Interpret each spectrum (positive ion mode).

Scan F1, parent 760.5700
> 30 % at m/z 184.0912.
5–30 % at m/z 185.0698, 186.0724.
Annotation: Best ion formula, uncertain: C45H78NO8+. This scan alone may not settle the call. Some main peaks are unassigned, so the spectrum may be mixed. Retention 1152 s.

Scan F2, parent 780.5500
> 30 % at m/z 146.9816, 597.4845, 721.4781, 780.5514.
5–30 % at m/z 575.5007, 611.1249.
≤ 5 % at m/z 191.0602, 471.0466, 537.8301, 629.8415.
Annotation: Likely formula C42H80NO8P ([M+Na]+, ion C42H80NNaO8P+). (p = 0.81). Retention 1138 s.
Fragment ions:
146.9816 C2H5NaO4P+
721.4781 C39H71NaO8P+ loss of C3H9N
780.5514 C42H80NNaO8P+ precursor

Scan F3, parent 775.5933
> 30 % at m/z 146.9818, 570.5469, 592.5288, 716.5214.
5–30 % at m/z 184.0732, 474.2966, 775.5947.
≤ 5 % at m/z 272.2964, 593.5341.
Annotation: Best ion formula, uncertain: C42H84N2O8P+. This scan alone may not settle the call. (p = 0.72). Retention 1165 s.
Fragment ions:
184.0732 C5H15NO4P+
474.2966 C24H45NO6P+
592.5288 C37H70NO4+
716.5214 C39H75NO8P+ loss of C3H9N
775.5947 C42H84N2O8P+ precursor

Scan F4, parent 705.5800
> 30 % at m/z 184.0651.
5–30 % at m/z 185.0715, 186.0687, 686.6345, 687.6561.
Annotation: Best ion formula, uncertain: C40H82O7P+. This scan alone may not settle the call. (p = 0.75). Retention 1111 s.

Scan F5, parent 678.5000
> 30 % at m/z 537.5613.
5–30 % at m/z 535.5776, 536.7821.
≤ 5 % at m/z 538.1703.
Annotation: Likely inorganic or metal-containing ion. This scan alone may not settle the call. (p = 0.78). Retention 1086 s.

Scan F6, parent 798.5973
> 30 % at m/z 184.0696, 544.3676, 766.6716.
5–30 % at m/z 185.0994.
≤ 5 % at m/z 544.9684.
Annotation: Best ion formula, uncertain: C45H85NO8P+. This scan alone may not settle the call. Some main peaks are unassigned, so the spectrum may be mixed. Retention 1167 s.

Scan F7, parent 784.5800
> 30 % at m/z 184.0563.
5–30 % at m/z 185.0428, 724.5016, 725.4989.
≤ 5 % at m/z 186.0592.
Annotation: Best ion formula, uncertain: C44H83NO8P+. This scan alone may not settle the call. Retention 1080 s.

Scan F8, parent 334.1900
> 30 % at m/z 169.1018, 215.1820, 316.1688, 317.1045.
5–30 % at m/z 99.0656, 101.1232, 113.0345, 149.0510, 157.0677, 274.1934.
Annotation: Fragments with one fitting formula: 113.0345 C4H5N2O2+. Retention 1084 s.

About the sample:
Source: Homo sapiens
Mass spectrometer: LTQ Velos ETD
Material: blood plasma
Method: LC-MS/MS lipidomics, positive mode
Data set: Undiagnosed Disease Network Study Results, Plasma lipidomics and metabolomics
